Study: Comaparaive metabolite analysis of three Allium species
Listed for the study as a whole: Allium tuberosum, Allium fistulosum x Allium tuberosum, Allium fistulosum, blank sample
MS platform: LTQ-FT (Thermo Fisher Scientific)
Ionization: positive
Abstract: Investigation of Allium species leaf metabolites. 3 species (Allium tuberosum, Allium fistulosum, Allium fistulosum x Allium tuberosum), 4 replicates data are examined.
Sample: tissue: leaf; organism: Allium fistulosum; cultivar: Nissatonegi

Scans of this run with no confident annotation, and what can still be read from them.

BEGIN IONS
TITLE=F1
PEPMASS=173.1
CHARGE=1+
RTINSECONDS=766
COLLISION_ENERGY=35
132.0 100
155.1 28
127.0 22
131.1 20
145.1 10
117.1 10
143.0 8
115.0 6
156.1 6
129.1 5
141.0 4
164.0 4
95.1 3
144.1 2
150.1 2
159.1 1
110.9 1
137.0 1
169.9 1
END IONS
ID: Ion formula probably C8H17N2O2+. This ion alone may not settle the call.

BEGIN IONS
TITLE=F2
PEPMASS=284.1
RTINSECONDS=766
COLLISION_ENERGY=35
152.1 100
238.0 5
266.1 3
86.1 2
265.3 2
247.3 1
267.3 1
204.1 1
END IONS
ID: Ion formula probably C10H14N5O5+. A better scan would help confirm this.

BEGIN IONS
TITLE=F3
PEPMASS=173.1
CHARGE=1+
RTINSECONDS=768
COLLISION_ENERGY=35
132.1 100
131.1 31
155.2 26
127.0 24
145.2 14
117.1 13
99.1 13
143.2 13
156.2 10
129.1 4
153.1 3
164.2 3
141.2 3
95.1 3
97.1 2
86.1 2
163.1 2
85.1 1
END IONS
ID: Ion formula probably C8H17N2O2+. This ion alone may not settle the call.

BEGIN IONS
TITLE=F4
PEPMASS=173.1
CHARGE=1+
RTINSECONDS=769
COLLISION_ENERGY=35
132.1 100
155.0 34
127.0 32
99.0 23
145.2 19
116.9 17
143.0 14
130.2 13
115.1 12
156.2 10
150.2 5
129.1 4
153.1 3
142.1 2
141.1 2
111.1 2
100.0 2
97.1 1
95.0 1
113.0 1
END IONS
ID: Ion formula probably C8H17N2O2+. This ion alone may not settle the call.

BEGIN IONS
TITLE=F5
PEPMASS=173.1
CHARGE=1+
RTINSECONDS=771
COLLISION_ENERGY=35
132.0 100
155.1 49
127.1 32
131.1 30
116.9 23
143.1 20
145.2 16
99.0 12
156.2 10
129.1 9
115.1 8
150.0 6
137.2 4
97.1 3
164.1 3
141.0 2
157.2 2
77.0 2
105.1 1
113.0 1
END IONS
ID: Ion formula probably C8H17N2O2+. This ion alone may not settle the call.

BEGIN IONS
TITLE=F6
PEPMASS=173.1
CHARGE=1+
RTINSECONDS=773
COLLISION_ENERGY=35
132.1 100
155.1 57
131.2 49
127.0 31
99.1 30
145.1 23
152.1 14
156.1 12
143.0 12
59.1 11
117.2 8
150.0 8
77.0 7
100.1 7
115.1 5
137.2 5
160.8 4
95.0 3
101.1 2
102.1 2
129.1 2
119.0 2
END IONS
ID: Ion formula probably C8H17N2O2+. This ion alone may not settle the call.

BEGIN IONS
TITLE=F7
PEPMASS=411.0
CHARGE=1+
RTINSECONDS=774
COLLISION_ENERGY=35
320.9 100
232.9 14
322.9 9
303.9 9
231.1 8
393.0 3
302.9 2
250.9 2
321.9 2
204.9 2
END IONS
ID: Reads as inorganic or metal-containing ion. (p = 0.65)

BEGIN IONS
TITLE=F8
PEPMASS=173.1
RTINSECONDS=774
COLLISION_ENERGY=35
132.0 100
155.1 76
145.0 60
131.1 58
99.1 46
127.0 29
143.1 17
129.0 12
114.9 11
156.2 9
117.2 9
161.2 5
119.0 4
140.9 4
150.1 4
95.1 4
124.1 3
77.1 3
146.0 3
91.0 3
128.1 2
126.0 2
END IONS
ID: Ion formula probably C8H17N2O2+. This ion alone may not settle the call.

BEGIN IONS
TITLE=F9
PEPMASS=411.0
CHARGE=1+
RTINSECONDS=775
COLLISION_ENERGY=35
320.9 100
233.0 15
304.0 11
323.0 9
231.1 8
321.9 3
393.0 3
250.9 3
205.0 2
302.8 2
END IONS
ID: Reads as inorganic or metal-containing ion. (p = 0.65)

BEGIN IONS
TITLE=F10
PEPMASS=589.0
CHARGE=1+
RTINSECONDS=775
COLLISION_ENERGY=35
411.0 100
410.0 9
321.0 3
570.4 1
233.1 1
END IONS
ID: Reads as inorganic or metal-containing ion. (p = 0.65)

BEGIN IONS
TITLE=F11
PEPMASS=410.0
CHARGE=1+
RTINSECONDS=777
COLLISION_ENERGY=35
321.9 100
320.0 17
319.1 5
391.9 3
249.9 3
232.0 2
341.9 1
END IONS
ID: Reads as inorganic or metal-containing ion. (p = 0.65)

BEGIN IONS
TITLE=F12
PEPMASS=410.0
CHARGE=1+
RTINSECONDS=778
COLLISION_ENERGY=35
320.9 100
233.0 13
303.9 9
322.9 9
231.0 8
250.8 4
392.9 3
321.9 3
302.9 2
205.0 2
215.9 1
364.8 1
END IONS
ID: Reads as inorganic or metal-containing ion. (p = 0.65)

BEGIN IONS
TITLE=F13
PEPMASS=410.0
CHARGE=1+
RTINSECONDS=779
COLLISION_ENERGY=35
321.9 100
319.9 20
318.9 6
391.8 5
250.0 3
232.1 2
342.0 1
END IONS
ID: Reads as inorganic or metal-containing ion. (p = 0.65)

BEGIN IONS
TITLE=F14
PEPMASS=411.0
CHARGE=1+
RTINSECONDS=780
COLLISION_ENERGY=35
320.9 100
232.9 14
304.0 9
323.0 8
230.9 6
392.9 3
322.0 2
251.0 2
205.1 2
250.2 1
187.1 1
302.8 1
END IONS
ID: Reads as inorganic or metal-containing ion. (p = 0.65)

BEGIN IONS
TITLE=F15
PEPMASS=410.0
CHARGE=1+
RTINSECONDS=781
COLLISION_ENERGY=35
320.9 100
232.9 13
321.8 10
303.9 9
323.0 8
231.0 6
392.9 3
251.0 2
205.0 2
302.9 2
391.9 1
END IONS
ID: Reads as inorganic or metal-containing ion. (p = 0.65)

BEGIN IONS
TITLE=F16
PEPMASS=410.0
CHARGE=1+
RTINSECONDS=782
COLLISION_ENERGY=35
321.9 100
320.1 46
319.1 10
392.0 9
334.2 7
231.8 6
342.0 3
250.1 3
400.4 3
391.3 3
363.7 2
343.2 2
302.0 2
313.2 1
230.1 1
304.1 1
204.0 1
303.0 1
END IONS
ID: Reads as inorganic or metal-containing ion. A better scan would help confirm this. (p = 0.78)

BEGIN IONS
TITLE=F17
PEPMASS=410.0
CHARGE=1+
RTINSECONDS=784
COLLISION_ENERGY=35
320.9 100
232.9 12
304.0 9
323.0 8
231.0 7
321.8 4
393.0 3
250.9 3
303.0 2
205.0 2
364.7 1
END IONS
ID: Reads as inorganic or metal-containing ion. (p = 0.65)

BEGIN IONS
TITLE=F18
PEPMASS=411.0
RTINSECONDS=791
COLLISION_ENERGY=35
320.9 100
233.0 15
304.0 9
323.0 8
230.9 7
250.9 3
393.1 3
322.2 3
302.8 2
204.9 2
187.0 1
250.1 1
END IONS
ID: Reads as inorganic or metal-containing ion. (p = 0.65)

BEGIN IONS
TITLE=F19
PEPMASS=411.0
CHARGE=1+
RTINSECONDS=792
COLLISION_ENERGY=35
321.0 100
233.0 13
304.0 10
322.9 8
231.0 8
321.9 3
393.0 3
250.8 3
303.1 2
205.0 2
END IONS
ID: Reads as inorganic or metal-containing ion. (p = 0.65)

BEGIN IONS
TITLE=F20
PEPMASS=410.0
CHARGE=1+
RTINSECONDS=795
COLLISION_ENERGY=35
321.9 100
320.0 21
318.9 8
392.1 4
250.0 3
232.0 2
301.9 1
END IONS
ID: Reads as inorganic or metal-containing ion. (p = 0.65)

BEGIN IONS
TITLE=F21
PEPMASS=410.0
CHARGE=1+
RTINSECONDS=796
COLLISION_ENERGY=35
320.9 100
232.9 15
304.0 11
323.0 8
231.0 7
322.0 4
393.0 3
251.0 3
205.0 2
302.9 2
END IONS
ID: Reads as inorganic or metal-containing ion. (p = 0.65)

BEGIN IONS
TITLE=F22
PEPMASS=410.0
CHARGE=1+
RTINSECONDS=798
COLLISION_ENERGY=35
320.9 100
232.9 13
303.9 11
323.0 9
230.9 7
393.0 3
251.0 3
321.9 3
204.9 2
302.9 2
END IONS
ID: Reads as inorganic or metal-containing ion. (p = 0.65)
